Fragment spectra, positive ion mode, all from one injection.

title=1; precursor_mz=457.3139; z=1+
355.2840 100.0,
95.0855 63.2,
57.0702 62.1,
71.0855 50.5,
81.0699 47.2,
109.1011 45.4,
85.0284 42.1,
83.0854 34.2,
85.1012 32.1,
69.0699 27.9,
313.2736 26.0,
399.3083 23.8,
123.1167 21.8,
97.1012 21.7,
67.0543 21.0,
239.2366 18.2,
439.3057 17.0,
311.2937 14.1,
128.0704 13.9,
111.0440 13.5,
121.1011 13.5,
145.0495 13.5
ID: Best ion formula, uncertain: C23H46NaO7+. Another ion of the same compound would help confirm this. tR 7.7 min.
Peak formulas, by exact mass: 57.0702 C4H9+; 67.0543 C5H7+; 69.0699 C5H9+; 71.0855 C5H11+; 81.0699 C6H9+; 83.0854 C6H11+; 85.0284 C4H5O2+; 85.1012 C6H13+; 95.0855 C7H11+; 97.1012 C7H13+; 109.1011 C8H13+; 111.0440 C6H7O2+; 121.1011 C9H13+; 123.1167 C9H15+; 145.0495 C6H9O4+; 239.2366 C16H31O+; 311.2937 C20H39O2+; 313.2736 C19H37O3+; 355.2840 C21H39O4+; 399.3083 C21H44NaO5+ (C2H2O2 lost)

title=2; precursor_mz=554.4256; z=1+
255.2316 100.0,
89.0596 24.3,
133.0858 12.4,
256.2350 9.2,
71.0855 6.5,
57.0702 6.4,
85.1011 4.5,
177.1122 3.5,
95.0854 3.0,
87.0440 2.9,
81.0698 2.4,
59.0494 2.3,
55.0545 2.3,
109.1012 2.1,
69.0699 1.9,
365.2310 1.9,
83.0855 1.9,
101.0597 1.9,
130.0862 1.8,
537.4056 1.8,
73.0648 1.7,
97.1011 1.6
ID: [M+NH4]+ of C28H56O9; a weak lead is CCCCCCCCCCCCCC(=O)OCCOCCOCCOCCOCCOCCOCCO or something close to it. tR 7.7 min.
Peak formulas, by exact mass: 57.0702 C4H9+; 71.0855 C5H11+; 85.1011 C6H13+; 89.0596 C4H9O2+; 133.0858 C6H13O3+; 255.2316 C16H31O2+
Candidates for C28H56O9 [M+NH4]+, with the chance of each: CCCCCCCCCCCCCC(=O)OCCOCCOCCOCCOCCOCCOCCO: 0.69; other: 0.31

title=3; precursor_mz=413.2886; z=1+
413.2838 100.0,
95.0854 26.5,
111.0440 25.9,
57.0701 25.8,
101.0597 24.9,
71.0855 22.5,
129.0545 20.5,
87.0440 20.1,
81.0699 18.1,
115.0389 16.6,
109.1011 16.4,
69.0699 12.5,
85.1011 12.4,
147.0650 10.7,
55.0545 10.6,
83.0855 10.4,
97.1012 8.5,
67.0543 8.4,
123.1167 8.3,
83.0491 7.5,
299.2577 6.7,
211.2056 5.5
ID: Tentative formulas, best first: C23H41O6+ (score 0.80, explains 100%). The first would be C23H40O6 as [M+H]+. Under C23H41O6+: main product ions: 299.2577 C18H35O3+, 211.2056 C14H27O+, 147.0650 C6H11O4+, 129.0545 C6H9O3+, 123.1167 C9H15+, 115.0389 C5H7O3+, 111.0440 C6H7O2+, 109.1011 C8H13+, 101.0597 C5H9O2+, 97.1012 C7H13+, 95.0854 C7H11+, 87.0440 C4H7O2+, 85.1011 C6H13+, 83.0855 C6H11+, 83.0491 C5H7O+, 81.0699 C6H9+, 71.0855 C5H11+, 69.0699 C5H9+, 67.0543 C5H7+, 57.0701 C4H9+, 55.0545 C4H7+. tR 7.7 min.

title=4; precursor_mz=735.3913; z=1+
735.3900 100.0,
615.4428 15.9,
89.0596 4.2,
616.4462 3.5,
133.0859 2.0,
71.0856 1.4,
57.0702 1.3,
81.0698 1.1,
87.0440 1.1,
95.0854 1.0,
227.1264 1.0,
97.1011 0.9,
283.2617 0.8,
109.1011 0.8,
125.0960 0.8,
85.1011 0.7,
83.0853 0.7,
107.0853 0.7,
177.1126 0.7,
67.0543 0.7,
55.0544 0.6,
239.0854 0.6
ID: Small ions: 133.0859 C6H13O3+, 97.1011 C7H13+, 95.0854 C7H11+, 89.0596 C4H9O2+, 87.0440 C4H7O2+, 81.0698 C6H9+, 71.0856 C5H11+, 57.0702 C4H9+. tR 7.7 min.

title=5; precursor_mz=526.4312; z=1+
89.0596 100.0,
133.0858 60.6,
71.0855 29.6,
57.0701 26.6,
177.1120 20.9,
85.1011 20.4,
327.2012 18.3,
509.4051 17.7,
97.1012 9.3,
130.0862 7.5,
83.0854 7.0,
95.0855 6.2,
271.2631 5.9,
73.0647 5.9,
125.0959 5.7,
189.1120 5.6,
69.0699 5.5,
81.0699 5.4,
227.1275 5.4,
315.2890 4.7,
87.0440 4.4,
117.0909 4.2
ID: [M+NH4]+ of C27H56O8; a weak lead is CCCCCCCCCCCCCOCCOCCOCCOCCOCCOCCOCCO or something close to it. Class: Organooxygen compounds. tR 7.7 min.
Peak formulas, by exact mass: 57.0701 C4H9+; 69.0699 C5H9+; 71.0855 C5H11+; 73.0647 C4H9O+; 81.0699 C6H9+; 83.0854 C6H11+; 85.1011 C6H13+; 87.0440 C4H7O2+; 95.0855 C7H11+; 97.1012 C7H13+; 117.0909 C6H13O2+; 125.0959 C8H13O+; 189.1120 C9H17O4+; 227.1275 C12H19O4+; 271.2631 C17H35O2+; 327.2012 C14H31O8+; 509.4051 C27H57O8+ (NH3 lost)
Candidates for C27H56O8 [M+NH4]+, with the chance of each: CCCCCCCCCCCCCOCCOCCOCCOCCOCCOCCOCCO: 0.66; CC(C)CCCCCCCCCCOCCOCCOCCOCCOCCOCCOCCO: 0.04; other: 0.30

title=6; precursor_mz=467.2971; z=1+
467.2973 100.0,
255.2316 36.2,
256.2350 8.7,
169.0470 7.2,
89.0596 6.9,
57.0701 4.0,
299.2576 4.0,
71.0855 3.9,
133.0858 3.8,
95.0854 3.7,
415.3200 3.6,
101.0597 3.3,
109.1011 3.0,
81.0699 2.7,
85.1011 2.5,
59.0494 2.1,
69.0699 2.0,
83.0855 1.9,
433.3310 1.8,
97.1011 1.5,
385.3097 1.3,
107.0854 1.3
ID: Likely formula C24H44O7 ([M+Na]+, ion C24H44NaO7+). tR 7.7 min.
Peak formulas, by exact mass: 57.0701 C4H9+; 59.0494 C3H7O+; 69.0699 C5H9+; 71.0855 C5H11+; 81.0699 C6H9+; 83.0855 C6H11+; 85.1011 C6H13+; 95.0854 C7H11+; 97.1011 C7H13+; 101.0597 C5H9O2+; 109.1011 C8H13+; 169.0470 C6H10NaO4+; 255.2316 C16H31O2+; 299.2576 C18H35O3+; 467.2973 C24H44NaO7+ precursor

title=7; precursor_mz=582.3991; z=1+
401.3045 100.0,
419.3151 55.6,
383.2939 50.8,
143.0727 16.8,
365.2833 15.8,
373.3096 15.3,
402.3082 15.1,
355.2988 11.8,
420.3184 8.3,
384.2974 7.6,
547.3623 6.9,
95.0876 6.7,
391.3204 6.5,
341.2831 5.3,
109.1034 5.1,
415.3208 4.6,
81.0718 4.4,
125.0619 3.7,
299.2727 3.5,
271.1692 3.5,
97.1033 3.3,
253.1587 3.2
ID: Likely formula C32H52O8 ([M+NH4]+, ion C32H56NO8+). tR 7.8 min.
Peak formulas, by exact mass: 341.2831 C24H37O+; 355.2988 C25H39O+; 373.3096 C25H41O2+; 391.3204 C25H43O3+; 401.3045 C26H41O3+; 415.3208 C27H43O3+; 419.3151 C26H43O4+; 547.3623 C32H51O7+ (H2O + NH3 lost)

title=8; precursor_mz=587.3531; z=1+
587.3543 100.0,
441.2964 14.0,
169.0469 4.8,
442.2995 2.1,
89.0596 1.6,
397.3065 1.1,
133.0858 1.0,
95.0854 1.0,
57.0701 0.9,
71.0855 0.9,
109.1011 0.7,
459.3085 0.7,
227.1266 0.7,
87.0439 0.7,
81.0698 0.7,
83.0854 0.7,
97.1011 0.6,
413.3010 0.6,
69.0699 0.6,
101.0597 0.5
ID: Likely formula C32H52O8 ([M+Na]+, ion C32H52NaO8+). Another ion of the same compound would help confirm this. tR 7.8 min.
Peak formulas, by exact mass: 57.0701 C4H9+; 71.0855 C5H11+; 81.0698 C6H9+; 83.0854 C6H11+; 87.0439 C4H7O2+; 95.0854 C7H11+; 97.1011 C7H13+; 109.1011 C8H13+; 169.0469 C6H10NaO4+; 227.1266 C12H19O4+; 397.3065 C25H42NaO2+; 413.3010 C25H42NaO3+; 441.2964 C26H42NaO4+; 587.3543 C32H52NaO8+ precursor

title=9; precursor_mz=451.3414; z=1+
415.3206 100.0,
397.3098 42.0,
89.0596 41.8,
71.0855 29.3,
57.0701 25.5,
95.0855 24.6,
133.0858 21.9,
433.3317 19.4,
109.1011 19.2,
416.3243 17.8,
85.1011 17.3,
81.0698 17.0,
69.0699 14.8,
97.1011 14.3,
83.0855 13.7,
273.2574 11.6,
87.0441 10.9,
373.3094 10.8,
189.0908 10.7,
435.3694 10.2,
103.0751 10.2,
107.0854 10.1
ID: Likely formula C27H46O5 ([M+H]+, ion C27H47O5+). tR 7.8 min.
Peak formulas, by exact mass: 57.0701 C4H9+; 69.0699 C5H9+; 71.0855 C5H11+; 81.0698 C6H9+; 83.0855 C6H11+; 85.1011 C6H13+; 87.0441 C4H7O2+; 95.0855 C7H11+; 97.1011 C7H13+; 103.0751 C5H11O2+; 107.0854 C8H11+; 109.1011 C8H13+; 189.0908 C12H13O2+; 273.2574 C20H33+; 373.3094 C25H41O2+ (C2H6O3 lost); 397.3098 C27H41O2+ (3 H2O lost); 415.3206 C27H43O3+ (2 H2O lost); 433.3317 C27H45O4+ (H2O lost)

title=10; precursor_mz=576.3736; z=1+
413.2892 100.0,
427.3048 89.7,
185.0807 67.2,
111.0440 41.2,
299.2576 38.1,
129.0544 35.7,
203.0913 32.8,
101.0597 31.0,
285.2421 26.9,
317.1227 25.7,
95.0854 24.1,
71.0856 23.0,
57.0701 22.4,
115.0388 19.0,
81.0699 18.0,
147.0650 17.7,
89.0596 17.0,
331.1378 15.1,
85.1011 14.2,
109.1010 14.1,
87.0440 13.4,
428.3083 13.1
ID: Best ion formula, uncertain: C29H54NO10+. tR 7.8 min.
Peak formulas, by exact mass: 57.0701 C4H9+; 71.0856 C5H11+; 81.0699 C6H9+; 85.1011 C6H13+; 87.0440 C4H7O2+; 89.0596 C4H9O2+; 95.0854 C7H11+; 101.0597 C5H9O2+; 109.1010 C8H13+; 111.0440 C6H7O2+; 115.0388 C5H7O3+; 129.0544 C6H9O3+; 147.0650 C6H11O4+; 185.0807 C9H13O4+; 203.0913 C9H15O5+; 285.2421 C17H33O3+; 299.2576 C18H35O3+; 317.1227 C14H21O8+; 331.1378 C15H23O8+; 413.2892 C23H41O6+; 427.3048 C24H43O6+

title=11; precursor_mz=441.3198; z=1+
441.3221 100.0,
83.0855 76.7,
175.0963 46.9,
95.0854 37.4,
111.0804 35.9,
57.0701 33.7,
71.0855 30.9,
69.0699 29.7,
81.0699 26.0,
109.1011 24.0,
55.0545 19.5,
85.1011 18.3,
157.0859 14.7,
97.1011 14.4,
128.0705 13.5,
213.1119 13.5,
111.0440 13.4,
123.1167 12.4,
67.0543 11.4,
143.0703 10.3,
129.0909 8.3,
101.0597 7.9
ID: Small ions: 157.0859 C8H13O3+, 143.0703 C7H11O3+, 129.0909 C7H13O2+, 128.0705 C6H10NO2+, 123.1167 C9H15+, 111.0804 C7H11O+, 111.0440 C6H7O2+, 109.1011 C8H13+, 101.0597 C5H9O2+, 97.1011 C7H13+, 95.0854 C7H11+, 85.1011 C6H13+, 83.0855 C6H11+, 81.0699 C6H9+, 71.0855 C5H11+, 69.0699 C5H9+, 67.0543 C5H7+, 57.0701 C4H9+, 55.0545 C4H7+. tR 7.8 min.

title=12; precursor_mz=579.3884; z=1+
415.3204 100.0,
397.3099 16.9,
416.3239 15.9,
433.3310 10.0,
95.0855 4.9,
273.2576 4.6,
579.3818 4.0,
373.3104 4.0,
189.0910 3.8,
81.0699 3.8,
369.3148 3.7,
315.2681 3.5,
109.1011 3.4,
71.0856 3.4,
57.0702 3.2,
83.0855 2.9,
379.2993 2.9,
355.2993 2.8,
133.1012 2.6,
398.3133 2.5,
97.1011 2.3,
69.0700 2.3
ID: Likely formula C33H54O8 ([M+H]+, ion C33H55O8+). tR 7.8 min.
Peak formulas, by exact mass: 95.0855 C7H11+; 273.2576 C20H33+; 373.3104 C25H41O2+; 397.3099 C27H41O2+; 415.3204 C27H43O3+; 433.3310 C27H45O4+; 579.3818 C33H55O8+ precursor

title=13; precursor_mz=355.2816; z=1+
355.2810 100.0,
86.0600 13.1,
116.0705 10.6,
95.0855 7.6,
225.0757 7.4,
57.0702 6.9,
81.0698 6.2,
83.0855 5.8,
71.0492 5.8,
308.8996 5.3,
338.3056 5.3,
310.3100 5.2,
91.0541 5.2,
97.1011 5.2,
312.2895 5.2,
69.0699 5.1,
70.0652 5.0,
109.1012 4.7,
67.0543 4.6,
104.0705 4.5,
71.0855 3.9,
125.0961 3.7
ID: Small ions: 125.0961 C8H13O+, 116.0705 C5H10NO2+, 109.1012 C8H13+, 104.0705 C4H10NO2+, 97.1011 C7H13+, 95.0855 C7H11+, 91.0541 C7H7+, 86.0600 C4H8NO+, 83.0855 C6H11+, 81.0698 C6H9+, 71.0855 C5H11+, 71.0492 C4H7O+, 70.0652 C4H8N+, 69.0699 C5H9+, 67.0543 C5H7+, 57.0702 C4H9+. tR 7.8 min.

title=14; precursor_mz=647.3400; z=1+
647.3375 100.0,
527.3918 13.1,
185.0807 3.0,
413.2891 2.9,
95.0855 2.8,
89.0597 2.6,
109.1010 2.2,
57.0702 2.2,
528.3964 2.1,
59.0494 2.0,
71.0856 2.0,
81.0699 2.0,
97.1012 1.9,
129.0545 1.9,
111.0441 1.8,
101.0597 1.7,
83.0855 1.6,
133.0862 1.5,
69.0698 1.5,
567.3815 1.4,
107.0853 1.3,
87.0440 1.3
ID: Neutral losses: SO3 to 567.3815. Small ions: 133.0862 C6H13O3+, 129.0545 C6H9O3+, 111.0441 C6H7O2+, 109.1010 C8H13+, 107.0853 C8H11+, 101.0597 C5H9O2+, 97.1012 C7H13+, 95.0855 C7H11+, 89.0597 C4H9O2+, 87.0440 C4H7O2+, 83.0855 C6H11+, 81.0699 C6H9+, 71.0856 C5H11+, 69.0698 C5H9+, 59.0494 C3H7O+, 57.0702 C4H9+. tR 7.8 min.

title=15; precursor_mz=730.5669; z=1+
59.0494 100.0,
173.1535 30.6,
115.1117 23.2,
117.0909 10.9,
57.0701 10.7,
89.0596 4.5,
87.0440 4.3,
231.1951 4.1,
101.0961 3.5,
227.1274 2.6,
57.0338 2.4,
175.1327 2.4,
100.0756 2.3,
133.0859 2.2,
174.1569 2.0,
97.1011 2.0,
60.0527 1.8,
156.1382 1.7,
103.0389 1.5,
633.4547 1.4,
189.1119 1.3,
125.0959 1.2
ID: Likely formula C37H76O12 ([M+NH4]+, ion C37H80NO12+). tR 7.8 min.
Peak formulas, by exact mass: 57.0701 C4H9+; 59.0494 C3H7O+; 87.0440 C4H7O2+; 89.0596 C4H9O2+; 115.1117 C7H15O+; 117.0909 C6H13O2+; 173.1535 C10H21O2+; 231.1951 C13H27O3+
Candidates for C37H76O12 [M+NH4]+, with the chance of each: CCCCOCC(C)OCC(C)OCC(C)OCC(C)OCC(C)OCC(C)OCC(C)OCC(C)OCC(C)OCC(C)OCC(C)O: 0.35; CCCCOC(C)COC(C)COC(C)COC(C)COC(C)COC(C)COC(C)COC(C)COC(C)COC(C)COC(C)CO: 0.20; CCCCOCCCOCCCOCCCOCCCOCCCOCCCOCCCOCCCOCCCOCCCOCCCO: 0.03; other: 0.42

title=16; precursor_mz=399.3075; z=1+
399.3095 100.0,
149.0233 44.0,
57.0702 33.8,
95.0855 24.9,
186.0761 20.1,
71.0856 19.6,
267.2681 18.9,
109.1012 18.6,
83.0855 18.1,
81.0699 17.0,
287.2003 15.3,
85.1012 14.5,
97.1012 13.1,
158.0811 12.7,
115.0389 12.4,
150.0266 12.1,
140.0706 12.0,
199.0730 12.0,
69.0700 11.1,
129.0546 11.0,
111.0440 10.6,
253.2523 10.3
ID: Likely formula C21H44O5 ([M+Na]+, ion C21H44NaO5+). Another ion of the same compound would help confirm this. tR 7.8 min.
Peak formulas, by exact mass: 57.0702 C4H9+; 69.0700 C5H9+; 71.0856 C5H11+; 81.0699 C6H9+; 83.0855 C6H11+; 85.1012 C6H13+; 95.0855 C7H11+; 97.1012 C7H13+; 109.1012 C8H13+; 111.0440 C6H7O2+; 115.0389 C5H7O3+; 129.0546 C6H9O3+; 253.2523 C17H33O+; 267.2681 C18H35O+; 399.3095 C21H44NaO5+ precursor

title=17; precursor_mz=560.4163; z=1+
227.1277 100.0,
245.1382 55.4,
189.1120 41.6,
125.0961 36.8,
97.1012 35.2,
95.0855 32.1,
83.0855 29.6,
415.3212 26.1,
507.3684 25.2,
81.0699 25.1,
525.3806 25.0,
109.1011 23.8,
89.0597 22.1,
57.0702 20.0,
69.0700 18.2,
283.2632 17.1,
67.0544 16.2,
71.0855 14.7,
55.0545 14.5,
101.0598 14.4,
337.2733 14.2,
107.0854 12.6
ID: Best ion formula, uncertain: C30H58NO8+. tR 7.8 min.
Peak formulas, by exact mass: 55.0545 C4H7+; 57.0702 C4H9+; 67.0544 C5H7+; 69.0700 C5H9+; 71.0855 C5H11+; 81.0699 C6H9+; 83.0855 C6H11+; 95.0855 C7H11+; 97.1012 C7H13+; 101.0598 C5H9O2+; 107.0854 C8H11+; 109.1011 C8H13+; 125.0961 C8H13O+; 189.1120 C9H17O4+; 227.1277 C12H19O4+; 245.1382 C12H21O5+; 283.2632 C18H35O2+; 337.2733 C21H37O3+; 415.3212 C27H43O3+; 507.3684 C30H51O6+ (2 H2O + NH3 lost)

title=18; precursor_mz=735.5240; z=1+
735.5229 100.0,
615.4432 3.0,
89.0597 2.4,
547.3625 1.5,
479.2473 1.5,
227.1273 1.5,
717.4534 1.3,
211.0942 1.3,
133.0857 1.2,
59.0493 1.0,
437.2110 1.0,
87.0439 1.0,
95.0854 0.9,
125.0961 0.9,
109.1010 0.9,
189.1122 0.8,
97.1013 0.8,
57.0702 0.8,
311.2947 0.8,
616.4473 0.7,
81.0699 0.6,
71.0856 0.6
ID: Best ion formula, uncertain: C37H76NaO12+. A better scan would help confirm this. tR 7.9 min.
Peak formulas, by exact mass: 57.0702 C4H9+; 59.0493 C3H7O+; 71.0856 C5H11+; 81.0699 C6H9+; 87.0439 C4H7O2+; 89.0597 C4H9O2+; 95.0854 C7H11+; 97.1013 C7H13+; 109.1010 C8H13+; 125.0961 C8H13O+; 133.0857 C6H13O3+; 189.1122 C9H17O4+; 227.1273 C12H19O4+; 311.2947 C20H39O2+; 479.2473 C20H40NaO11+; 615.4432 C32H64NaO9+; 735.5229 C37H76NaO12+ precursor
Candidates for C37H76O12 [M+Na]+, with the chance of each: CCCCCCCCCCCCCCCOCCOCCOCCOCCOCCOCCOCCOCCOCCOCCOCCO: 0.16; other: 0.84

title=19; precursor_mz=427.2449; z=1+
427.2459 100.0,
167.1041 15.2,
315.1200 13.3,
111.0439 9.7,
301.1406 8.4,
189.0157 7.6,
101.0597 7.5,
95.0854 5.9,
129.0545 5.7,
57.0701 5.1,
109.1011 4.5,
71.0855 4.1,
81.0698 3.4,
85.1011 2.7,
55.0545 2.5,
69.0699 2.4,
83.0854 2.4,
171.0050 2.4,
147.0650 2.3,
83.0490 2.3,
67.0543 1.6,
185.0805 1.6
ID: Likely formula C24H36O5 ([M+Na]+, ion C24H36NaO5+). A better scan would help confirm this. tR 7.9 min.
Peak formulas, by exact mass: 55.0545 C4H7+; 57.0701 C4H9+; 67.0543 C5H7+; 69.0699 C5H9+; 71.0855 C5H11+; 81.0698 C6H9+; 83.0490 C5H7O+; 83.0854 C6H11+; 85.1011 C6H13+; 95.0854 C7H11+; 101.0597 C5H9O2+; 109.1011 C8H13+; 111.0439 C6H7O2+; 129.0545 C6H9O3+; 147.0650 C6H11O4+; 167.1041 C8H16NaO2+; 185.0805 C9H13O4+; 189.0157 C8H6NaO4+; 301.1406 C16H22NaO4+; 315.1200 C16H20NaO5+; 427.2459 C24H36NaO5+ precursor
Candidates for C24H36O5 [M+Na]+, with the chance of each: 2-O-octanoyl 1-O-octyl benzene-1,2-dicarboxylate, CCCCCCCCOC(=O)c1ccccc1C(=O)OC(=O)CCCCCCC: 0.11; other: 0.89

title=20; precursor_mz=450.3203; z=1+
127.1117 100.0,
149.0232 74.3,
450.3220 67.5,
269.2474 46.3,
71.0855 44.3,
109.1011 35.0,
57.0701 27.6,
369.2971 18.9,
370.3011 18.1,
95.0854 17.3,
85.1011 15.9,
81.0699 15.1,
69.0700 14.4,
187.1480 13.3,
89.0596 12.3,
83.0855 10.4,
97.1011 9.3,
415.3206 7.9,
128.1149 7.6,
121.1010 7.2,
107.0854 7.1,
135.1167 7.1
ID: Likely formula C26H40O5 ([M+NH4]+, ion C26H44NO5+). tR 7.9 min.
Peak formulas, by exact mass: 57.0701 C4H9+; 69.0700 C5H9+; 71.0855 C5H11+; 81.0699 C6H9+; 83.0855 C6H11+; 85.1011 C6H13+; 95.0854 C7H11+; 97.1011 C7H13+; 107.0854 C8H11+; 109.1011 C8H13+; 121.1010 C9H13+; 127.1117 C8H15O+; 135.1167 C10H15+; 149.0232 C8H5O3+; 187.1480 C14H19+; 269.2474 C17H33O2+; 450.3220 C26H44NO5+ precursor

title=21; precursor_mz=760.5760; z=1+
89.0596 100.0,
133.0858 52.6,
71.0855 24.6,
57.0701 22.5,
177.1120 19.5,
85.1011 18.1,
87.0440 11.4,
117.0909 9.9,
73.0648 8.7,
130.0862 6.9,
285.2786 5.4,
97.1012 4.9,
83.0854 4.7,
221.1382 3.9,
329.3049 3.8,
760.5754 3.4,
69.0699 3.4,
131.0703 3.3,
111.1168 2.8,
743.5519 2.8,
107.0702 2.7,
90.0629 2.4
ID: [M+NH4]+ of C38H78O13; a weak lead is CCCCCCCCCCCCCCOCCOCCOCCOCCOCCOCCOCCOCCOCCOCCOCCOCCO or something close to it. Class: Organooxygen compounds. tR 7.9 min.
Peak formulas, by exact mass: 57.0701 C4H9+; 71.0855 C5H11+; 73.0648 C4H9O+; 83.0854 C6H11+; 85.1011 C6H13+; 87.0440 C4H7O2+; 89.0596 C4H9O2+; 97.1012 C7H13+; 117.0909 C6H13O2+; 133.0858 C6H13O3+; 177.1120 C8H17O4+; 285.2786 C18H37O2+; 760.5754 C38H82NO13+ precursor
Candidates for C38H78O13 [M+NH4]+, with the chance of each: CCCCCCCCCCCCCCOCCOCCOCCOCCOCCOCCOCCOCCOCCOCCOCCOCCO: 0.53; other: 0.47

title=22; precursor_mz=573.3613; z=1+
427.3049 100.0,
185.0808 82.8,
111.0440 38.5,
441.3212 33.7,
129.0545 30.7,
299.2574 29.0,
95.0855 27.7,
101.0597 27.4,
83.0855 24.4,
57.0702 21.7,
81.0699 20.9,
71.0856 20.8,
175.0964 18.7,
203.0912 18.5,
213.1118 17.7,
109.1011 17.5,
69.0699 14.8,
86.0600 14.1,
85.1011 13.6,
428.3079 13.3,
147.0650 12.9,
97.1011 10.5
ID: Best ion formula, uncertain: C30H53O10+. A better scan would help confirm this. tR 7.9 min.
Peak formulas, by exact mass: 57.0702 C4H9+; 69.0699 C5H9+; 71.0856 C5H11+; 81.0699 C6H9+; 83.0855 C6H11+; 85.1011 C6H13+; 95.0855 C7H11+; 97.1011 C7H13+; 101.0597 C5H9O2+; 109.1011 C8H13+; 111.0440 C6H7O2+; 129.0545 C6H9O3+; 147.0650 C6H11O4+; 175.0964 C8H15O4+; 185.0808 C9H13O4+; 203.0912 C9H15O5+; 213.1118 C11H17O4+; 299.2574 C18H35O3+; 427.3049 C24H43O6+; 441.3212 C25H45O6+

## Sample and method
Source given for the study: built environment
Instrument: Q Exactive
Study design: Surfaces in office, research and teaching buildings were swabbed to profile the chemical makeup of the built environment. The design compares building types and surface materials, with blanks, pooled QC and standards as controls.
Method: C18 positive ESI Q Exactive Plus
Material: metal surface swab
Setting: research building
Surface location: stair_handrail
Extract: 50% ethanol
Project: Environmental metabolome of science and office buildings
Tags: built environment
Repository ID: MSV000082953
